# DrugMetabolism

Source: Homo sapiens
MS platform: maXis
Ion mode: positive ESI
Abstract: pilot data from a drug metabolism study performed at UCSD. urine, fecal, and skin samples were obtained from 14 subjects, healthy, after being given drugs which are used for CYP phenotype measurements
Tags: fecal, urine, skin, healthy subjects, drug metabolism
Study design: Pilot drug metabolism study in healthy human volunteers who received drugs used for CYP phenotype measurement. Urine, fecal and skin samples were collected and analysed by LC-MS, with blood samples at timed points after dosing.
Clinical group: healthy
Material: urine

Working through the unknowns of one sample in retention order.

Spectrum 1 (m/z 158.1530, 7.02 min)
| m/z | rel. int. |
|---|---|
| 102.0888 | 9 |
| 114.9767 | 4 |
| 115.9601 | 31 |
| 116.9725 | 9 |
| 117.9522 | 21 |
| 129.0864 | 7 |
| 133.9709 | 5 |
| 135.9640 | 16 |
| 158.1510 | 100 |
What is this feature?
Likely inorganic or metal-containing ion.

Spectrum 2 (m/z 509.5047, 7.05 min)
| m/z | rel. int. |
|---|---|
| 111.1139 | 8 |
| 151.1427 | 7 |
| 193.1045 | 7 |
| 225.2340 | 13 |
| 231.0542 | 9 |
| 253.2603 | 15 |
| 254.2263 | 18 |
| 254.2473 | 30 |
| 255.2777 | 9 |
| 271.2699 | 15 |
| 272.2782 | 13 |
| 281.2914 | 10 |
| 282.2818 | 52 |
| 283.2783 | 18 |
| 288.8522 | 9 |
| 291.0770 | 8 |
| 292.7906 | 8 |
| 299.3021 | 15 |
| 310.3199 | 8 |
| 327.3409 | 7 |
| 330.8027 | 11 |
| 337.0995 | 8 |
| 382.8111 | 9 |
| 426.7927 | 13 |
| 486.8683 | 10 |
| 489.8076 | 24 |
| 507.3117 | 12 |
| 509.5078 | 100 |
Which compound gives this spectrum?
The ion is C32H65N2O2+. A better scan would help confirm this.

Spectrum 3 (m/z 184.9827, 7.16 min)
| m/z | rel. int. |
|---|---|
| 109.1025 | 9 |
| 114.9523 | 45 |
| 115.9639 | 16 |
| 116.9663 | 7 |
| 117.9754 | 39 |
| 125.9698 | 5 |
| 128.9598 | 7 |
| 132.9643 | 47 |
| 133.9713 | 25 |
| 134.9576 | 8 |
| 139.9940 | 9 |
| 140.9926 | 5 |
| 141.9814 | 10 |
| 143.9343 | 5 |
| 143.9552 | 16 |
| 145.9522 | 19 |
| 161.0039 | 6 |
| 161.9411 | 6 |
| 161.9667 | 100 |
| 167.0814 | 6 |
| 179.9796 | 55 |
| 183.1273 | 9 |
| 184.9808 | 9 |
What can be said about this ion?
Likely inorganic or metal-containing ion.

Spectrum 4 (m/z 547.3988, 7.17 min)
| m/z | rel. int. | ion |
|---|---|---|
| 113.1288 | 11 |  |
| 158.9966 | 4 |  |
| 161.0100 | 4 |  |
| 193.0132 | 17 | C9H5O5+ |
| 195.0368 | 3 |  |
| 262.8428 | 4 |  |
| 271.0005 | 4 |  |
| 277.0870 | 3 |  |
| 305.0899 | 4 |  |
| 305.1393 | 100 | C17H21O5+ |
| 306.1403 | 23 |  |
| 307.1492 | 3 |  |
| 323.1511 | 42 |  |
| 324.1575 | 10 |  |
| 337.0348 | 3 |  |
| 347.1721 | 3 |  |
| 366.9305 | 3 |  |
| 375.1547 | 3 |  |
| 422.0455 | 3 |  |
| 436.2811 | 3 |  |
| 457.5273 | 3 |  |
| 464.9775 | 3 |  |
| 494.0029 | 5 |  |
| 524.4037 | 7 |  |
| 525.9143 | 3 |  |
| 534.8847 | 3 |  |
| 544.3922 | 4 |  |
| 545.3759 | 3 |  |
What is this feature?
Likely formula C33H54O6 ([M+H]+, ion C33H55O6+). A better scan would help confirm this.
Structure candidates for C33H54O6 [M+H]+, most likely first: Tris(2-ethylhexyl)trimellitate, CCCCC(CC)COC(=O)c1ccc(C(=O)OCC(CC)CCCC)c(C(=O)OCC(CC)CCCC)c1 0.30; trioctyl benzene-1,2,4-tricarboxylate, CCCCCCCCOC(=O)c1ccc(C(=O)OCCCCCCCC)c(C(=O)OCCCCCCCC)c1 0.15; tris(2-methylheptyl) benzene-1,2,4-tricarboxylate, CCCCCC(C)COC(=O)c1ccc(C(=O)OCC(C)CCCCC)c(C(=O)OCC(C)CCCCC)c1 0.14; CCCCCC(C)COC(=O)c1ccc(C(=O)OCCC(C)CCCC)c(C(=O)OCCCCC(C)CC)c1 0.03; other 0.38

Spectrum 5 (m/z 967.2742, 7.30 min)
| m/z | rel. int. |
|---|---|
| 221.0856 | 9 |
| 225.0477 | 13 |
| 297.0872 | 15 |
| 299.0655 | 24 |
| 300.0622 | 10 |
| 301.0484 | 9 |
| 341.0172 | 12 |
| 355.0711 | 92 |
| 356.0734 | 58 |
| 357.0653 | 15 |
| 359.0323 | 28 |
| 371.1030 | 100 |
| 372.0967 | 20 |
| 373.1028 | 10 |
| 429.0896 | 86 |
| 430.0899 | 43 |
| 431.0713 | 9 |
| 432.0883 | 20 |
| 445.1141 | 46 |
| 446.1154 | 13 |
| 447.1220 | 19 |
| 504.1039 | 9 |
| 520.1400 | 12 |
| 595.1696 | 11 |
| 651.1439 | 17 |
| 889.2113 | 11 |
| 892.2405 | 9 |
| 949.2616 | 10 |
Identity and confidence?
Likely siloxane background ion.

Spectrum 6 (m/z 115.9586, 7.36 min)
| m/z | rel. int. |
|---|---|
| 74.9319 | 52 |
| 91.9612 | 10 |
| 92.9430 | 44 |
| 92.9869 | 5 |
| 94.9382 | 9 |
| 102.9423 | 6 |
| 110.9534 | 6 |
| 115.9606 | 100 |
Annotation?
Likely inorganic or metal-containing ion.

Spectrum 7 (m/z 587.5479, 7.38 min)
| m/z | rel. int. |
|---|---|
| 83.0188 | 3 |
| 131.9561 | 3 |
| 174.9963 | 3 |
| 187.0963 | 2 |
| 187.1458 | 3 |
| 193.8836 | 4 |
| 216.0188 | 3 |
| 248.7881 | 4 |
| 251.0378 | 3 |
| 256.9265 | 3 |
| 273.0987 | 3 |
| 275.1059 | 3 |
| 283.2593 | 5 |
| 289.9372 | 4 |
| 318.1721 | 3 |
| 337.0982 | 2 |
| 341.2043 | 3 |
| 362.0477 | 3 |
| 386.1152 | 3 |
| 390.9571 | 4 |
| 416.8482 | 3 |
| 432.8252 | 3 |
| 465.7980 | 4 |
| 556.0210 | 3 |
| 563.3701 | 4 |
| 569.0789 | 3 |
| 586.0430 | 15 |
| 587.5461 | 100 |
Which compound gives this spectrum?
The ion is C36H72N2NaO2+. This ion alone may not settle the call.

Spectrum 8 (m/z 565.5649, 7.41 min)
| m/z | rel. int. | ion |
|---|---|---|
| 153.0525 | 2 |  |
| 162.9971 | 1 |  |
| 209.1159 | 8 |  |
| 237.1123 | 6 |  |
| 281.2968 | 7 | C18H37N2+ |
| 282.2783 | 45 | C18H36NO+ |
| 283.2832 | 11 |  |
| 284.2932 | 1 |  |
| 293.1762 | 4 |  |
| 294.1824 | 2 |  |
| 299.3060 | 9 | C18H39N2O+ |
| 300.3064 | 1 |  |
| 309.3240 | 8 | C20H41N2+ |
| 310.3110 | 44 | C20H40NO+ |
| 311.3142 | 7 |  |
| 311.3585 | 1 |  |
| 312.3210 | 3 |  |
| 327.3391 | 12 |  |
| 328.3412 | 3 |  |
| 329.3364 | 2 |  |
| 338.1215 | 1 |  |
| 480.6877 | 1 |  |
| 507.4103 | 1 |  |
| 508.4070 | 1 |  |
| 514.5657 | 1 |  |
| 563.4633 | 4 |  |
| 563.7497 | 1 |  |
| 565.5668 | 100 | C36H73N2O2+ (precursor) |
Identity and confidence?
Likely N-[2-(hexadecanoylamino)ethyl]octadecanamide, CCCCCCCCCCCCCCCCCC(=O)NCCNC(=O)CCCCCCCCCCCCCCC or a close isomer (C36H72N2O2, [M+H]+).
Structure candidates for C36H72N2O2 [M+H]+, most likely first: N-[2-(hexadecanoylamino)ethyl]octadecanamide, CCCCCCCCCCCCCCCCCC(=O)NCCNC(=O)CCCCCCCCCCCCCCC 0.71; other 0.29

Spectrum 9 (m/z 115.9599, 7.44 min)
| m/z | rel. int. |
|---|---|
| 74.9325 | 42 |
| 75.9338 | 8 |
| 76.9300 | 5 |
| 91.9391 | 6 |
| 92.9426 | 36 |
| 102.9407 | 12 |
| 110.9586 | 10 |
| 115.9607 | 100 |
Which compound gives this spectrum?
Likely inorganic or metal-containing ion.

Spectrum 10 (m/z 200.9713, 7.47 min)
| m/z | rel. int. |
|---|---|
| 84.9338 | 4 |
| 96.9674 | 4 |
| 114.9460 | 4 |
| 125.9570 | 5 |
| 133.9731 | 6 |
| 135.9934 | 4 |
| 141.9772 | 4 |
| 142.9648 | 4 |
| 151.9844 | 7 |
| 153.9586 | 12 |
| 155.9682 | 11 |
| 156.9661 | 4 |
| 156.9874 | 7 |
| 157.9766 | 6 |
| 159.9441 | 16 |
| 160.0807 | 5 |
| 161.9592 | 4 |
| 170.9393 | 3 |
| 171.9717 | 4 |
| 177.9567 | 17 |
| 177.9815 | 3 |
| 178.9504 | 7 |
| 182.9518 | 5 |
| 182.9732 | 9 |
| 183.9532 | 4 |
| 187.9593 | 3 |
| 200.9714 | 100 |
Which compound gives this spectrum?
Likely inorganic or metal-containing ion. A better scan would help confirm this.

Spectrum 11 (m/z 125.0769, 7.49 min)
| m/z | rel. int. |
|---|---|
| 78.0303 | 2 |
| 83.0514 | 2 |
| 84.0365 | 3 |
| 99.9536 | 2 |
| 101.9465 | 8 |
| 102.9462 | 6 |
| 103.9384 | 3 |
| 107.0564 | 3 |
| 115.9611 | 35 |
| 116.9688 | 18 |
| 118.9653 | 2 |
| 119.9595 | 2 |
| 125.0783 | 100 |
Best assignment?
Likely inorganic or metal-containing ion.

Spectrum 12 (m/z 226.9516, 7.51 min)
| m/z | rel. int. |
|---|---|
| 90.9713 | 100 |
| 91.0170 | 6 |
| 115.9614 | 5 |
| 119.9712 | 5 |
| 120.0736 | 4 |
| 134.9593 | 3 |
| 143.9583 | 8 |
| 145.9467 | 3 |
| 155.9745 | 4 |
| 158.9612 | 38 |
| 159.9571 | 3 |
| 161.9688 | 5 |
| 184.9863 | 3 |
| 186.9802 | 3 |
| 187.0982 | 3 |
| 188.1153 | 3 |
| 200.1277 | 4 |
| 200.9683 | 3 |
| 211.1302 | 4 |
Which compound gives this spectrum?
Likely salt cluster ion: C3HO4F3Na3+.

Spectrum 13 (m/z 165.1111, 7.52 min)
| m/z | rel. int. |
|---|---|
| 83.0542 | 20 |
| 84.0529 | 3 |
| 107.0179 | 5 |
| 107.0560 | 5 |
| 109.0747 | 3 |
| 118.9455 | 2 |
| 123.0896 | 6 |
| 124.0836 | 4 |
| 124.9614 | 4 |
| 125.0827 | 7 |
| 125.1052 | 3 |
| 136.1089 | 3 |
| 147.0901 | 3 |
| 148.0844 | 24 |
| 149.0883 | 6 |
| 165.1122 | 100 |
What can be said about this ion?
Ion formula probably C6H14N4Na+. This spectrum alone may not be enough to confirm it.

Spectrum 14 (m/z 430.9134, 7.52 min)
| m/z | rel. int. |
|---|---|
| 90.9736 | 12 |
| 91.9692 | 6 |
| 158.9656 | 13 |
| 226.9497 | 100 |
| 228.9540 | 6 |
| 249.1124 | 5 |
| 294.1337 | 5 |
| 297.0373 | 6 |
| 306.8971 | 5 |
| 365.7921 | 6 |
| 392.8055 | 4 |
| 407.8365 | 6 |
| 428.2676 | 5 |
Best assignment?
Likely inorganic or metal-containing ion.

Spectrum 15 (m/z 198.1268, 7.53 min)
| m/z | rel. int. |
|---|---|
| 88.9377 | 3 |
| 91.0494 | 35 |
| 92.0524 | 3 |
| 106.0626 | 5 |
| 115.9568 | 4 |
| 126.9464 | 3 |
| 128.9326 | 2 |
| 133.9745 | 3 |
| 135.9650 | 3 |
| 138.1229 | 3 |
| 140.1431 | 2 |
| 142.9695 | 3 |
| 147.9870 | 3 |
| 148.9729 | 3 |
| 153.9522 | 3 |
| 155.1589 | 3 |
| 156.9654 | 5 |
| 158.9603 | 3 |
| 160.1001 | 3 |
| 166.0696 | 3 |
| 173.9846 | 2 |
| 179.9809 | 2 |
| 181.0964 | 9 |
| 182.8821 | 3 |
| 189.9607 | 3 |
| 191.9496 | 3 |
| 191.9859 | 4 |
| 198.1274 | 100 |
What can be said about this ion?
Ion formula probably C14H16N+.

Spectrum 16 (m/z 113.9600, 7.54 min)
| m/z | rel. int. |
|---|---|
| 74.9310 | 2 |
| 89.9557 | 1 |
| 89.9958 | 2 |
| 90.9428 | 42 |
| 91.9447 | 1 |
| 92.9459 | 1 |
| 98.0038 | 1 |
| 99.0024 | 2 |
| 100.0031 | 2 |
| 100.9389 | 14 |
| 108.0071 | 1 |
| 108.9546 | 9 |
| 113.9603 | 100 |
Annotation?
Likely inorganic or metal-containing ion. A better scan would help confirm this.

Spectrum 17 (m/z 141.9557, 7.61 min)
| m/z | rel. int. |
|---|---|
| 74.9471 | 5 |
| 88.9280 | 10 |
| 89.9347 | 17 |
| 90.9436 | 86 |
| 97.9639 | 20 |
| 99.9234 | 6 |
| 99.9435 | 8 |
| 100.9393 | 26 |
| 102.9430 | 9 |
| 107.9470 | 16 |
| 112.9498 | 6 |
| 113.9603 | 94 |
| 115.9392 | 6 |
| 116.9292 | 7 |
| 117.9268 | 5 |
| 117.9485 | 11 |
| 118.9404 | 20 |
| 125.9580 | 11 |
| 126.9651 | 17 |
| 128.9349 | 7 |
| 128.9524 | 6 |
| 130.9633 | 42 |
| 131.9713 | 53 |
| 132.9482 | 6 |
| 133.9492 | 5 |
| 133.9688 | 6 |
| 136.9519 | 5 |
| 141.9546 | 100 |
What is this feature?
Likely inorganic or metal-containing ion.

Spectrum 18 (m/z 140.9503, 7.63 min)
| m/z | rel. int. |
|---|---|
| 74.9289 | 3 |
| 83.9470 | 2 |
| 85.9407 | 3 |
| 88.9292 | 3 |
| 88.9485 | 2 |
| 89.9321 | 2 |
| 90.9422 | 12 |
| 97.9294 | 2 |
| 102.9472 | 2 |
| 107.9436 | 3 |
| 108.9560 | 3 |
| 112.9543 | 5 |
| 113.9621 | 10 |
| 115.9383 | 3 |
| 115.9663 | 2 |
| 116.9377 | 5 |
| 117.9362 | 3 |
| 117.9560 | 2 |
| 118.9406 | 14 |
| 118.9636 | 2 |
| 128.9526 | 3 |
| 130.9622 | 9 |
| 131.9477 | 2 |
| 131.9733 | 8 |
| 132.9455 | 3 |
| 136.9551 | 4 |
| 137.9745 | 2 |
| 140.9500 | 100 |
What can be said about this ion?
Likely inorganic or metal-containing ion. A better scan would help confirm this.
